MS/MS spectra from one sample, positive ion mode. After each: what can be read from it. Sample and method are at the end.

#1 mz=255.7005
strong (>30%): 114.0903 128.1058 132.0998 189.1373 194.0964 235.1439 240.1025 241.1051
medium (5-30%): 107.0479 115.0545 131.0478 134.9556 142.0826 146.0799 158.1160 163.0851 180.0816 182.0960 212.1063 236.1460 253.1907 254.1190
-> Unassigned. RT = 4.4 min

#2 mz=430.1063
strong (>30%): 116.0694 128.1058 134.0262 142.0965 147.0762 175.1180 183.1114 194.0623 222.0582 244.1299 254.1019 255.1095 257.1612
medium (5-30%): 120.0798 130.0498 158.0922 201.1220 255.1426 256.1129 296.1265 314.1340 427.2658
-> By mass alone: 116.0694 C5H10NO2+. RT = 4.1 min

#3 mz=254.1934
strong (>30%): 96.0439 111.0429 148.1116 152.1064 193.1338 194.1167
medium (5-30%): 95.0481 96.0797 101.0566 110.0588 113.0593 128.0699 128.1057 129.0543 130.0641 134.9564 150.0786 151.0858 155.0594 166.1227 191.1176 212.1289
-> Unassigned. RT = 4.8 min

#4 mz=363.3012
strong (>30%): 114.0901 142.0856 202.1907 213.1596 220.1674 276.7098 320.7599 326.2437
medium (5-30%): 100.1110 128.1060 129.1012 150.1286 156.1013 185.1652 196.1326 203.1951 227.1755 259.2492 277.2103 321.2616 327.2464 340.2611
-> By mass alone: 150.1286 C10H16N+, 100.1110 C6H14N+. RT = 5.0 min

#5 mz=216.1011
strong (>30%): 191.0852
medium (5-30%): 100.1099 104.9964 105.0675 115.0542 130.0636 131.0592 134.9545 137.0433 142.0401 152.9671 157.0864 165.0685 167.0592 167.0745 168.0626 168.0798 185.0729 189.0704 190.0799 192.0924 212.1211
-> Tentative composition C13H14NO2+. This scan alone may not settle the call. Some main peaks are unassigned, so the spectrum may be mixed. RT = 3.7 min

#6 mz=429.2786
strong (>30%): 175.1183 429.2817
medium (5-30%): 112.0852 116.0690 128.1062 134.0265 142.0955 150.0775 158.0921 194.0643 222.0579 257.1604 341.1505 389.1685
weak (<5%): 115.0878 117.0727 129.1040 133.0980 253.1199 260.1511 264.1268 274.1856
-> By mass alone: 116.0690 C5H10NO2+, 115.0878 C5H11N2O+. RT = 3.9 min

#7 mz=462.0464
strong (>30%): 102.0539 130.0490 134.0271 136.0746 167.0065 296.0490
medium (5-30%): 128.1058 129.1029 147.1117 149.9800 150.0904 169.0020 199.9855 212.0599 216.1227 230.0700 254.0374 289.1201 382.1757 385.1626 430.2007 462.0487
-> By mass alone: 102.0539 C4H8NO2+. RT = 3.9 min

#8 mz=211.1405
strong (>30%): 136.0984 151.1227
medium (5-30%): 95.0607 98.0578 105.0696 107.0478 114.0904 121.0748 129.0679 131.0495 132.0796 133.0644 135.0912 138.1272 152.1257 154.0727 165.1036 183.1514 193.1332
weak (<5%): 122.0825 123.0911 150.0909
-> Likely formula C11H18N2O2 ([M+H]+, ion C11H19N2O2+). (p = 0.71). RT = 2.0 min.
Peak assignments: 95.0607: C5H7N2+ | 98.0578: C5H8NO+ | 105.0696: C8H9+ | 107.0478: C7H7O+ | 114.0904: C6H12NO+ (C5H7NO lost) | 121.0748: C7H9N2+ (C4H10O2 lost) | 123.0911: C7H11N2+ (C4H8O2 lost) | 129.0679: C10H9+ (CH10N2O2 lost) | 132.0796: C9H10N+ (C2H9NO2 lost) | 133.0644: C9H9O+ (C2H10N2O lost) | 135.0912: C8H11N2+ (C3H8O2 lost) | 138.1272: C9H16N+ (C2H3NO2 lost) | 150.0909: C9H12NO+ (C2H7NO lost) | 151.1227: C9H15N2+ (C2H4O2 lost) | 193.1332: C11H17N2O+ (H2O lost)

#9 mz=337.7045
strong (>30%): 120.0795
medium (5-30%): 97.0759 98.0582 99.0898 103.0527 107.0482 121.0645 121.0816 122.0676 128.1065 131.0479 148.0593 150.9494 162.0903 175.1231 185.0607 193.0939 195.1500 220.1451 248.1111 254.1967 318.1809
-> By mass alone: 99.0898 C5H11N2+, 97.0759 C5H9N2+. RT = 4.3 min

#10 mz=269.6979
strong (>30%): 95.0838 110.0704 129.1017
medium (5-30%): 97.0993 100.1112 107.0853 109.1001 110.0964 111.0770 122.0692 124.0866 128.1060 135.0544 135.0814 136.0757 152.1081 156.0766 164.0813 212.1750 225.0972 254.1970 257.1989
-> Not annotated. RT = 5.0 min

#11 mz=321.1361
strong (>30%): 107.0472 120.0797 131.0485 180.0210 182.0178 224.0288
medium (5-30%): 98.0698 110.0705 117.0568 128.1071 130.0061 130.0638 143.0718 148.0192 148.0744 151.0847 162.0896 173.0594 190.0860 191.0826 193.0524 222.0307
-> Ranked ion formulas (unconfirmed): C15H21N4O2S+ (94% of fragment height). RT = 4.1 min

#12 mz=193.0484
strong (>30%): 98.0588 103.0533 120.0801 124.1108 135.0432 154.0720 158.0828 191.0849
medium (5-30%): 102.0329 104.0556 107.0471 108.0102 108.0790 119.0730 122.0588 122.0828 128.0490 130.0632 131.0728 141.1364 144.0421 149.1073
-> Precursor loses C3H2O3 to 107.0471. RT = 4.2 min

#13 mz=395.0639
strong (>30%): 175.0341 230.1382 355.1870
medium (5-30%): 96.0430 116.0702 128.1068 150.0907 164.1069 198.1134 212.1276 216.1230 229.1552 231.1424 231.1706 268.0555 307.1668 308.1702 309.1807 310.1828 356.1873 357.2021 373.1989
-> By mass alone: 116.0702 C5H10NO2+. RT = 1.7 min

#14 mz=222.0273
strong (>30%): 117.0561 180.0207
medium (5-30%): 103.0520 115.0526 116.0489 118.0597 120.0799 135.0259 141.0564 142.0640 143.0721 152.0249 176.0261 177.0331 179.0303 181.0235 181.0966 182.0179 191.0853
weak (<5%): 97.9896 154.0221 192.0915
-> Tentative composition C11H9ClNO2+. Another ion of the same compound would help confirm this. (p = 0.60). RT = 4.2 min.
Peak assignments: 103.0520: C8H7+ | 115.0526: C9H7+ | 116.0489: C8H6N+ | 142.0640: C10H8N+ (CHClO2 lost) | 152.0249: C8H7ClN+ (C3H2O2 lost) | 176.0261: C10H7ClN+ (CH2O2 lost) | 180.0207: C9H7ClNO+ (C2H2O lost)

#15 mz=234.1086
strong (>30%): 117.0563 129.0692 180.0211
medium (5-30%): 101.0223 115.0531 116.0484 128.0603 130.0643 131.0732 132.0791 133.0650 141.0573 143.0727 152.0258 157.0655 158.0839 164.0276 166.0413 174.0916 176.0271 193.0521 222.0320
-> Tentative composition C13H16NO3+. This scan alone may not settle the call. (p = 0.73). RT = 4.1 min.
Peak assignments: 101.0223: C4H5O3+ | 115.0531: C9H7+ | 116.0484: C8H6N+ | 129.0692: C10H9+ | 130.0643: C9H8N+ | 132.0791: C9H10N+ | 133.0650: C9H9O+ | 157.0655: C11H9O+ (C2H7NO2 lost) | 174.0916: C11H12NO+ (C2H4O2 lost)

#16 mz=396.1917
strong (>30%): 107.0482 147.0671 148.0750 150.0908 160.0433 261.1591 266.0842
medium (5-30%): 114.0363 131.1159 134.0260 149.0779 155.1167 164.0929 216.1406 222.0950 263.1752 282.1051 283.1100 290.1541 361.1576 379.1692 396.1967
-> Precursor loses H2O + NH3 to 361.1576. Ranked ion formulas (unconfirmed): C19H30N3O4S+ (100% of fragment height). Top candidate: [M+H]+ of C19H29N3O4S. Assuming C19H30N3O4S+: fragment formulas: 379.1692 C19H27N2O4S+, 361.1576 C19H25N2O3S+, 283.1100 C13H19N2O3S+, 282.1051 C16H16N3S+, 266.0842 C13H16NO3S+, 222.0950 C12H16NOS+, 216.1406 C11H22NOS+, 160.0433 C6H10NO2S+, 155.1167 C8H15N2O+, 150.0908 C9H12NO+, 148.0750 C9H10NO+, 134.0260 C4H8NO2S+, 131.1159 C6H15N2O+, 114.0363 C5H8NS+, 107.0482 C7H7O+. RT = 3.5 min

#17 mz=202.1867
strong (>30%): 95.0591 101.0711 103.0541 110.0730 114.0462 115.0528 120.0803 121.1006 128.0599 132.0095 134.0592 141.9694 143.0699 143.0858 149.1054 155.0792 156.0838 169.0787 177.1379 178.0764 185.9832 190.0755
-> Unknown. RT = 5.1 min

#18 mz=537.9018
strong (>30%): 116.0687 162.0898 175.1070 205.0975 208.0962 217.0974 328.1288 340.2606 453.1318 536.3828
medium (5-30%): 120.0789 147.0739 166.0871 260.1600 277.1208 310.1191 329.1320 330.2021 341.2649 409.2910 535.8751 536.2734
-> By mass alone: 147.0739 C5H11N2O3+, 116.0687 C5H10NO2+. RT = 4.5 min

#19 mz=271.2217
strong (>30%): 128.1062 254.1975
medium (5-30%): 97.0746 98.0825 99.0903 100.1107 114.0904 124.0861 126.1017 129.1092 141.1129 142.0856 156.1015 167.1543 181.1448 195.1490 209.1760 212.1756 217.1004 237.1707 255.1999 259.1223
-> Precursor loses NH3 to 254.1975. By mass alone: 167.1543 C10H19N2+, 100.1107 C6H14N+, 99.0903 C5H11N2+. RT = 4.8 min

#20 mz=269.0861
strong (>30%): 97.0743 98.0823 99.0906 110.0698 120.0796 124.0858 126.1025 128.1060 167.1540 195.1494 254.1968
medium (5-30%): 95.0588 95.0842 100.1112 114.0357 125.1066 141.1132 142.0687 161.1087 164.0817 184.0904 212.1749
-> Tentative composition C13H14N2NaO3+. Another ion of the same compound would help confirm this. RT = 4.9 min

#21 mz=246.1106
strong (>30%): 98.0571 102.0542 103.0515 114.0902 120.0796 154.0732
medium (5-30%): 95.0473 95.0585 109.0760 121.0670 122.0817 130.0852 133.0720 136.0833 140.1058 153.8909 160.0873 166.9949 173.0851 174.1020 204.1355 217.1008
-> Tentative composition C14H16NO3+. Some main peaks are unassigned, so the spectrum may be mixed. RT = 3.7 min

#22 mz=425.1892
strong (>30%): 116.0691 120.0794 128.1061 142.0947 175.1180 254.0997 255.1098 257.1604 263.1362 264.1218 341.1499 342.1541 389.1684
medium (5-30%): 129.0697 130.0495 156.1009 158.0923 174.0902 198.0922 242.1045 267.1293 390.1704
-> Likely formula C20H28N2O8 ([M+H]+, ion C20H29N2O8+). This scan alone may not settle the call. (p = 0.90). RT = 4.2 min.
Ranked candidates for C20H28N2O8 [M+H]+: O=C(CNC(Cc1ccccc1)C(=O)N1CCCC1C(=O)O)C(O)C(O)C(O)CO (in silico), p=0.16 | O=C(O)C1CCCN1C(=O)C(Cc1ccccc1)NCC1(O)OC(CO)C(O)C1O (in silico), p=0.03 | not listed, p=0.81
Peak assignments: 116.0691: C5H10NO2+ | 120.0794: C8H10N+ | 128.1061: C7H14NO+ | 129.0697: C10H9+ | 130.0495: C5H8NO3+ | 174.0902: C11H12NO+ | 198.0922: C13H12NO+ | 254.0997: C12H16NO5+ | 263.1362: C14H19N2O3+ | 264.1218: C14H18NO4+ | 341.1499: C19H21N2O4+ (CH8O4 lost) | 342.1541: C16H24NO7+ (C4H5NO lost) | 389.1684: C20H25N2O6+ (2 H2O lost)

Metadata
Sample origin: Photorhabdus or Xenorhabdus
Mass spectrometer: impact
Preparation in this study: Bacterial cultures grown in two media, extracted with methanol, analysed by LC-MS/MS on a Bruker impact qTOF.
Extract: methanol
Material: bacterial culture extract
Method: Bruker impact qTOF LC-MS/MS
Project: PhotoXeno Thai screen
Keywords: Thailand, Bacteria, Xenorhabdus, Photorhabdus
